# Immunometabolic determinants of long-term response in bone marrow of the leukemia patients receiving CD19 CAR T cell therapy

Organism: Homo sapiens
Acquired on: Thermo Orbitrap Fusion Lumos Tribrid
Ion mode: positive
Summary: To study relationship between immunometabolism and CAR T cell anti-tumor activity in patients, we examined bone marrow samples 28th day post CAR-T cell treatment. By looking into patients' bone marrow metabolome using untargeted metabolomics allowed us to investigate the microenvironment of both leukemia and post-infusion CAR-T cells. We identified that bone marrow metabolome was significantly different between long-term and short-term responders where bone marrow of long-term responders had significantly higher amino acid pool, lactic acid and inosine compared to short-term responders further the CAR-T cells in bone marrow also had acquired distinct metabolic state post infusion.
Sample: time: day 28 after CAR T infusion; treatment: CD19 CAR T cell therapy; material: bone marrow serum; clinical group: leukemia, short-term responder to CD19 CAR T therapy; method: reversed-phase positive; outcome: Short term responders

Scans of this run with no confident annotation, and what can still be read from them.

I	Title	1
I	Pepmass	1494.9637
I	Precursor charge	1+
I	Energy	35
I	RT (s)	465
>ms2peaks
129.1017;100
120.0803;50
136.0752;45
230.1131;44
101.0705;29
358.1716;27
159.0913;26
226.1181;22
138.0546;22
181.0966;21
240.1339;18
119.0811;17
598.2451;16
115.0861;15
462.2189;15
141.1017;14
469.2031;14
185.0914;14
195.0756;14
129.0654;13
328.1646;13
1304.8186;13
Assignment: Fragments with one fitting formula: 159.0913 C10H11N2+, 141.1017 C7H13N2O+, 138.0546 C7H8NO2+, 136.0752 C8H10NO+, 129.1017 C6H13N2O+, 129.0654 C5H9N2O2+, 120.0803 C8H10N+, 119.0811 C4H11N2O2+, 115.0861 C5H11N2O+, 101.0705 C4H9N2O+. The spectrum may be mixed.

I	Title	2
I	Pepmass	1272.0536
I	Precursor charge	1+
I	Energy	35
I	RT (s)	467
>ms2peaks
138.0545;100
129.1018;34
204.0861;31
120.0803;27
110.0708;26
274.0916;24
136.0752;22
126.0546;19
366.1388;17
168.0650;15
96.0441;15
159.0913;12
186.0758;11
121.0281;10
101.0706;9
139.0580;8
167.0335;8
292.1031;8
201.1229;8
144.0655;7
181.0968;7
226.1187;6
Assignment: Fragments with one fitting formula: 168.0650 C8H10NO3+, 159.0913 C10H11N2+, 144.0655 C6H10NO3+, 138.0545 C7H8NO2+, 136.0752 C8H10NO+, 129.1018 C6H13N2O+, 126.0546 C6H8NO2+, 120.0803 C8H10N+, 110.0708 C5H8N3+, 101.0706 C4H9N2O+, 96.0441 C5H6NO+. The spectrum may be mixed.

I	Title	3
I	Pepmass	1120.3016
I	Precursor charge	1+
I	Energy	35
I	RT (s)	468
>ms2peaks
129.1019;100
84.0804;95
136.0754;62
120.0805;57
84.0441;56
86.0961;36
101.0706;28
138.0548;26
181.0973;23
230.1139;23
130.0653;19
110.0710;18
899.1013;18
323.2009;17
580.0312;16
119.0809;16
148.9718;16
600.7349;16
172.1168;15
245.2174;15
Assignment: Fragments with one fitting formula: 138.0548 C7H8NO2+, 136.0754 C8H10NO+, 129.1019 C6H13N2O+, 120.0805 C8H10N+, 119.0809 C4H11N2O2+, 110.0710 C5H8N3+, 101.0706 C4H9N2O+, 86.0961 C5H12N+, 84.0804 C5H10N+, 84.0441 C4H6NO+. The spectrum may be mixed.

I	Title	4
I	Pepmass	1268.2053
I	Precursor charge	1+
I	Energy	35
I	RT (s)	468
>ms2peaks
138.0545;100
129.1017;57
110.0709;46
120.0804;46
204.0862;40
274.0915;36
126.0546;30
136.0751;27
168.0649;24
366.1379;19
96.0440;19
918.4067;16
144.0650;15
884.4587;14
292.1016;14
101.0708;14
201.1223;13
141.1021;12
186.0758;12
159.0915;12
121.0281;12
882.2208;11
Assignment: Fragments with one fitting formula: 168.0649 C8H10NO3+, 159.0915 C10H11N2+, 144.0650 C6H10NO3+, 141.1021 C7H13N2O+, 138.0545 C7H8NO2+, 136.0751 C8H10NO+, 129.1017 C6H13N2O+, 126.0546 C6H8NO2+, 120.0804 C8H10N+, 110.0709 C5H8N3+, 101.0708 C4H9N2O+, 96.0440 C5H6NO+. The spectrum may be mixed.

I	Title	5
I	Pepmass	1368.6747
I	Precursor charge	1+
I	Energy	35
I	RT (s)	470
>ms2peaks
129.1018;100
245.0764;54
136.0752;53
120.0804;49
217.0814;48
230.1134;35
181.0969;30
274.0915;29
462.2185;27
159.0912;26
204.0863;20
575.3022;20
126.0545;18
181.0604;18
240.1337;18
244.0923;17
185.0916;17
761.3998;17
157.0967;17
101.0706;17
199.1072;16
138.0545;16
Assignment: Fragments with one fitting formula: 159.0912 C10H11N2+, 157.0967 C7H13N2O2+, 138.0545 C7H8NO2+, 136.0752 C8H10NO+, 129.1018 C6H13N2O+, 126.0545 C6H8NO2+, 120.0804 C8H10N+, 101.0706 C4H9N2O+. The spectrum may be mixed.

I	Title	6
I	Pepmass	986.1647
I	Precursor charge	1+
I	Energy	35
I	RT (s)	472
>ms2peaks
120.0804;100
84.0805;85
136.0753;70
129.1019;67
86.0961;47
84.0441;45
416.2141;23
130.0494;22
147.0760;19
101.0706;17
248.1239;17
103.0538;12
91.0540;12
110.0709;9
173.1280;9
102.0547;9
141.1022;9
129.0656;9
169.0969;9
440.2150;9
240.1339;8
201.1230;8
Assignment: Fragments with one fitting formula: 173.1280 C8H17N2O2+, 169.0969 C8H13N2O2+, 147.0760 C5H11N2O3+, 141.1022 C7H13N2O+, 136.0753 C8H10NO+, 130.0494 C5H8NO3+, 129.1019 C6H13N2O+, 129.0656 C5H9N2O2+, 120.0804 C8H10N+, 110.0709 C5H8N3+, 103.0538 C8H7+, 102.0547 C4H8NO2+, 101.0706 C4H9N2O+, 91.0540 C7H7+, 86.0961 C5H12N+, 84.0805 C5H10N+, 84.0441 C4H6NO+. The spectrum may be mixed.

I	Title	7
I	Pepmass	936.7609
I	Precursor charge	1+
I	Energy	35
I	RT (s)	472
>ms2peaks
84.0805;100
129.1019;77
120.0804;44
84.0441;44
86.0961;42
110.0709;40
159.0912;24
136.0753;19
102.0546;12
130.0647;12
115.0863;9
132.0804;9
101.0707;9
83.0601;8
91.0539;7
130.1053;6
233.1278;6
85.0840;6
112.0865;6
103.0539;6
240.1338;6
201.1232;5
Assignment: Fragments with one fitting formula: 159.0912 C10H11N2+, 136.0753 C8H10NO+, 132.0804 C9H10N+, 130.0647 C9H8N+, 129.1019 C6H13N2O+, 120.0804 C8H10N+, 115.0863 C5H11N2O+, 112.0865 C5H10N3+, 110.0709 C5H8N3+, 103.0539 C8H7+, 102.0546 C4H8NO2+, 101.0707 C4H9N2O+, 91.0539 C7H7+, 86.0961 C5H12N+, 84.0805 C5H10N+, 84.0441 C4H6NO+, 83.0601 C4H7N2+.

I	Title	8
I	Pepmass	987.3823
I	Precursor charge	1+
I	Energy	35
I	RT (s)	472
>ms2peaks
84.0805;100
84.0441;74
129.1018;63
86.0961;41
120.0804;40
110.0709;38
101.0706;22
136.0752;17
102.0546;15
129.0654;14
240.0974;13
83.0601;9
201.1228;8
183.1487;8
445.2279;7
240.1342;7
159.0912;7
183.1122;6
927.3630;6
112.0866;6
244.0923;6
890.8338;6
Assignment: Fragments with one fitting formula: 159.0912 C10H11N2+, 136.0752 C8H10NO+, 129.1018 C6H13N2O+, 129.0654 C5H9N2O2+, 120.0804 C8H10N+, 112.0866 C5H10N3+, 110.0709 C5H8N3+, 102.0546 C4H8NO2+, 101.0706 C4H9N2O+, 86.0961 C5H12N+, 84.0805 C5H10N+, 84.0441 C4H6NO+, 83.0601 C4H7N2+.

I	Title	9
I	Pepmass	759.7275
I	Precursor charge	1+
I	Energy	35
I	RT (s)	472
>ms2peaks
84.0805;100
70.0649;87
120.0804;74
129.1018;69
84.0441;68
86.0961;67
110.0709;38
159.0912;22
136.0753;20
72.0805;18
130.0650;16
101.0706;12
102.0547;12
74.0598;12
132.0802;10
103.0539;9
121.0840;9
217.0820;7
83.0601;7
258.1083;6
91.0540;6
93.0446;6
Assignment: Fragments with one fitting formula: 159.0912 C10H11N2+, 136.0753 C8H10NO+, 132.0802 C9H10N+, 130.0650 C9H8N+, 129.1018 C6H13N2O+, 120.0804 C8H10N+, 110.0709 C5H8N3+, 103.0539 C8H7+, 102.0547 C4H8NO2+, 101.0706 C4H9N2O+, 93.0446 C5H5N2+, 91.0540 C7H7+, 86.0961 C5H12N+, 84.0805 C5H10N+, 84.0441 C4H6NO+, 83.0601 C4H7N2+, 74.0598 C3H8NO+, 72.0805 C4H10N+, 70.0649 C4H8N+.

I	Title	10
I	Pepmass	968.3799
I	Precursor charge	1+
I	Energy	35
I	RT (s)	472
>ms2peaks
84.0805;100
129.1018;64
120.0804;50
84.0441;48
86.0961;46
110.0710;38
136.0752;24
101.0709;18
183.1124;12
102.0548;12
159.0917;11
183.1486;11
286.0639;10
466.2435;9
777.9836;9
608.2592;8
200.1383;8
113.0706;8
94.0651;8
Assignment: Fragments with one fitting formula: 136.0752 C8H10NO+, 129.1018 C6H13N2O+, 120.0804 C8H10N+, 113.0706 C5H9N2O+, 110.0710 C5H8N3+, 102.0548 C4H8NO2+, 101.0709 C4H9N2O+, 94.0651 C6H8N+, 86.0961 C5H12N+, 84.0805 C5H10N+, 84.0441 C4H6NO+.

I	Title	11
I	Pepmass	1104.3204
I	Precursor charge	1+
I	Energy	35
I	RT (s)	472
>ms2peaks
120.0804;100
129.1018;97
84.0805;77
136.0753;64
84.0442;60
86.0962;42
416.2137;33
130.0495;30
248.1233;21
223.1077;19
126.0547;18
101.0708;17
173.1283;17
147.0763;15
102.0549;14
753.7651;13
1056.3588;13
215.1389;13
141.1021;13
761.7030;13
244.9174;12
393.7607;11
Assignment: Fragments with one fitting formula: 173.1283 C8H17N2O2+, 147.0763 C5H11N2O3+, 141.1021 C7H13N2O+, 136.0753 C8H10NO+, 130.0495 C5H8NO3+, 129.1018 C6H13N2O+, 126.0547 C6H8NO2+, 120.0804 C8H10N+, 102.0549 C4H8NO2+, 101.0708 C4H9N2O+, 86.0962 C5H12N+, 84.0805 C5H10N+, 84.0442 C4H6NO+. The spectrum may be mixed.

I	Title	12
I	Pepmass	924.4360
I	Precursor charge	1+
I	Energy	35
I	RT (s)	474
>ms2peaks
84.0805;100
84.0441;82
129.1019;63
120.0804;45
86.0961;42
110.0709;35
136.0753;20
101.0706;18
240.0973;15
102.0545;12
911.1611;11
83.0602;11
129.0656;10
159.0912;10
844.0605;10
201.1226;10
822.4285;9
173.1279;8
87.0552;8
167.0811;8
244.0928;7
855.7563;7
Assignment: Fragments with one fitting formula: 173.1279 C8H17N2O2+, 167.0811 C8H11N2O2+, 159.0912 C10H11N2+, 136.0753 C8H10NO+, 129.1019 C6H13N2O+, 129.0656 C5H9N2O2+, 120.0804 C8H10N+, 110.0709 C5H8N3+, 102.0545 C4H8NO2+, 101.0706 C4H9N2O+, 87.0552 C3H7N2O+, 86.0961 C5H12N+, 84.0805 C5H10N+, 84.0441 C4H6NO+, 83.0602 C4H7N2+.

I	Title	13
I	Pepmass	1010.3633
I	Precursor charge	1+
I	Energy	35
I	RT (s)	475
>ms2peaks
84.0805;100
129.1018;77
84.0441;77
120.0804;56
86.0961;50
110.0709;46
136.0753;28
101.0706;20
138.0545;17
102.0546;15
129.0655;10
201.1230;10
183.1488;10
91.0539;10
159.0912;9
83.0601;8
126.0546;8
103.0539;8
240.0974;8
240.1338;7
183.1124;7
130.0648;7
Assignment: Fragments with one fitting formula: 159.0912 C10H11N2+, 138.0545 C7H8NO2+, 136.0753 C8H10NO+, 130.0648 C9H8N+, 129.1018 C6H13N2O+, 129.0655 C5H9N2O2+, 126.0546 C6H8NO2+, 120.0804 C8H10N+, 110.0709 C5H8N3+, 103.0539 C8H7+, 102.0546 C4H8NO2+, 101.0706 C4H9N2O+, 91.0539 C7H7+, 86.0961 C5H12N+, 84.0805 C5H10N+, 84.0441 C4H6NO+, 83.0601 C4H7N2+.

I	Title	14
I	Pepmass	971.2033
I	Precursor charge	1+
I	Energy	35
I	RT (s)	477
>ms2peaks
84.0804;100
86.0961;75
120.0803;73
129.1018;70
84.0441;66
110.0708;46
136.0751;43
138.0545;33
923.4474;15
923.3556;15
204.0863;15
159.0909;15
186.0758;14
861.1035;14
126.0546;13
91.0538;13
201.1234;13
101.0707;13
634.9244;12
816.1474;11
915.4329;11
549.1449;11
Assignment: Fragments with one fitting formula: 159.0909 C10H11N2+, 138.0545 C7H8NO2+, 136.0751 C8H10NO+, 129.1018 C6H13N2O+, 126.0546 C6H8NO2+, 120.0803 C8H10N+, 110.0708 C5H8N3+, 101.0707 C4H9N2O+, 91.0538 C7H7+, 86.0961 C5H12N+, 84.0804 C5H10N+, 84.0441 C4H6NO+.

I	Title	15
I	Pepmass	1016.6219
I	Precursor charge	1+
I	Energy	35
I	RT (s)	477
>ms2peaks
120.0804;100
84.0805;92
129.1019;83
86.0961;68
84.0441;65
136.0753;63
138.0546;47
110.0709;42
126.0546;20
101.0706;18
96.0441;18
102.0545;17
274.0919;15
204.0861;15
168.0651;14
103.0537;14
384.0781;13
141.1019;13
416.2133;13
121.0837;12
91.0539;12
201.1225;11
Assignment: Fragments with one fitting formula: 168.0651 C8H10NO3+, 141.1019 C7H13N2O+, 138.0546 C7H8NO2+, 136.0753 C8H10NO+, 129.1019 C6H13N2O+, 126.0546 C6H8NO2+, 120.0804 C8H10N+, 110.0709 C5H8N3+, 103.0537 C8H7+, 102.0545 C4H8NO2+, 101.0706 C4H9N2O+, 96.0441 C5H6NO+, 91.0539 C7H7+, 86.0961 C5H12N+, 84.0805 C5H10N+, 84.0441 C4H6NO+.

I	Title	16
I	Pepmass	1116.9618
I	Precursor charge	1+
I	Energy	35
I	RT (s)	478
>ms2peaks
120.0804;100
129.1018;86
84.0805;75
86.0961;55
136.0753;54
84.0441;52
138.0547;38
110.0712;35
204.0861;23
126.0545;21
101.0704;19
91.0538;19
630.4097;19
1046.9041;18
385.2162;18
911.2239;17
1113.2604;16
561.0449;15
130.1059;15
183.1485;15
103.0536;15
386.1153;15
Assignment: Fragments with one fitting formula: 138.0547 C7H8NO2+, 136.0753 C8H10NO+, 129.1018 C6H13N2O+, 126.0545 C6H8NO2+, 120.0804 C8H10N+, 110.0712 C5H8N3+, 103.0536 C8H7+, 101.0704 C4H9N2O+, 91.0538 C7H7+, 86.0961 C5H12N+, 84.0805 C5H10N+, 84.0441 C4H6NO+.

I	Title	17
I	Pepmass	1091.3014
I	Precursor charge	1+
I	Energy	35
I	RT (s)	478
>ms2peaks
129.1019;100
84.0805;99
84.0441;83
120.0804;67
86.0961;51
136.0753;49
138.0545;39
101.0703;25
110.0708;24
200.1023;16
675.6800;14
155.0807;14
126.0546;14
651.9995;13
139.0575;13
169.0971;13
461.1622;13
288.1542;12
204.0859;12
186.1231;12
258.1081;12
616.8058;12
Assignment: Fragments with one fitting formula: 169.0971 C8H13N2O2+, 155.0807 C7H11N2O2+, 138.0545 C7H8NO2+, 136.0753 C8H10NO+, 129.1019 C6H13N2O+, 126.0546 C6H8NO2+, 120.0804 C8H10N+, 110.0708 C5H8N3+, 101.0703 C4H9N2O+, 86.0961 C5H12N+, 84.0805 C5H10N+, 84.0441 C4H6NO+.

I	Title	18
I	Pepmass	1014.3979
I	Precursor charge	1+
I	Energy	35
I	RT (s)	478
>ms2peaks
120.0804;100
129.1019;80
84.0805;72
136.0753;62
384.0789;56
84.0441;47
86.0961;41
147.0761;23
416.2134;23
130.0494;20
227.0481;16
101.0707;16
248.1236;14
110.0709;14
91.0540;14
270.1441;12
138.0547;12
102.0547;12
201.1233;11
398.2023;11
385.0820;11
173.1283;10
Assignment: Fragments with one fitting formula: 173.1283 C8H17N2O2+, 147.0761 C5H11N2O3+, 138.0547 C7H8NO2+, 136.0753 C8H10NO+, 130.0494 C5H8NO3+, 129.1019 C6H13N2O+, 120.0804 C8H10N+, 110.0709 C5H8N3+, 102.0547 C4H8NO2+, 101.0707 C4H9N2O+, 91.0540 C7H7+, 86.0961 C5H12N+, 84.0805 C5H10N+, 84.0441 C4H6NO+. The spectrum may be mixed.

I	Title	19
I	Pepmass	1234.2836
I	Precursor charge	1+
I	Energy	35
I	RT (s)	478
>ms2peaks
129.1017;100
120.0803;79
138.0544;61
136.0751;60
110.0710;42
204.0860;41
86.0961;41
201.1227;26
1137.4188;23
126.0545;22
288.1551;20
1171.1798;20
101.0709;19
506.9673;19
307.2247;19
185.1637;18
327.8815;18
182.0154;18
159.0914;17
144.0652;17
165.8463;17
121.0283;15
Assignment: Fragments with one fitting formula: 159.0914 C10H11N2+, 144.0652 C6H10NO3+, 138.0544 C7H8NO2+, 136.0751 C8H10NO+, 129.1017 C6H13N2O+, 126.0545 C6H8NO2+, 120.0803 C8H10N+, 110.0710 C5H8N3+, 101.0709 C4H9N2O+, 86.0961 C5H12N+.

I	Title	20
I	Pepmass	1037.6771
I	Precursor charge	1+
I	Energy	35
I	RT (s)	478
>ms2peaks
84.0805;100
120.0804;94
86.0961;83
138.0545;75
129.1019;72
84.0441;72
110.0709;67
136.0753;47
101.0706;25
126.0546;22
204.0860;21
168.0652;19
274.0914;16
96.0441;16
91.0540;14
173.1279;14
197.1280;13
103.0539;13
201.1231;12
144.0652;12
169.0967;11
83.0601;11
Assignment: Fragments with one fitting formula: 173.1279 C8H17N2O2+, 169.0967 C8H13N2O2+, 168.0652 C8H10NO3+, 144.0652 C6H10NO3+, 138.0545 C7H8NO2+, 136.0753 C8H10NO+, 129.1019 C6H13N2O+, 126.0546 C6H8NO2+, 120.0804 C8H10N+, 110.0709 C5H8N3+, 103.0539 C8H7+, 101.0706 C4H9N2O+, 96.0441 C5H6NO+, 91.0540 C7H7+, 86.0961 C5H12N+, 84.0805 C5H10N+, 84.0441 C4H6NO+, 83.0601 C4H7N2+. The spectrum may be mixed.

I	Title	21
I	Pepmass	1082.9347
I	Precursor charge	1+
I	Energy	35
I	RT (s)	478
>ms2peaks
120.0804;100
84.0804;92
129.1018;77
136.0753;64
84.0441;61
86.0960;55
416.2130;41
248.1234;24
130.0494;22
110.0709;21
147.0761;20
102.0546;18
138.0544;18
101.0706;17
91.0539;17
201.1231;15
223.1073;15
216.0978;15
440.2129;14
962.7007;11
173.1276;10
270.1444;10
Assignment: Fragments with one fitting formula: 173.1276 C8H17N2O2+, 147.0761 C5H11N2O3+, 138.0544 C7H8NO2+, 136.0753 C8H10NO+, 130.0494 C5H8NO3+, 129.1018 C6H13N2O+, 120.0804 C8H10N+, 110.0709 C5H8N3+, 102.0546 C4H8NO2+, 101.0706 C4H9N2O+, 91.0539 C7H7+, 86.0960 C5H12N+, 84.0804 C5H10N+, 84.0441 C4H6NO+. The spectrum may be mixed.

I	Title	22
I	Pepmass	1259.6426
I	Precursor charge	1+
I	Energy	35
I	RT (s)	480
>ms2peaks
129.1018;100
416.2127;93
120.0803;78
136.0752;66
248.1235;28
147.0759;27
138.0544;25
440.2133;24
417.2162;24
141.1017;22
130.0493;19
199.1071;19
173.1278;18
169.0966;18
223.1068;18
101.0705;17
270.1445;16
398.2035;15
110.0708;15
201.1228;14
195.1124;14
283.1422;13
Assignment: Fragments with one fitting formula: 173.1278 C8H17N2O2+, 169.0966 C8H13N2O2+, 147.0759 C5H11N2O3+, 141.1017 C7H13N2O+, 138.0544 C7H8NO2+, 136.0752 C8H10NO+, 130.0493 C5H8NO3+, 129.1018 C6H13N2O+, 120.0803 C8H10N+, 110.0708 C5H8N3+, 101.0705 C4H9N2O+.
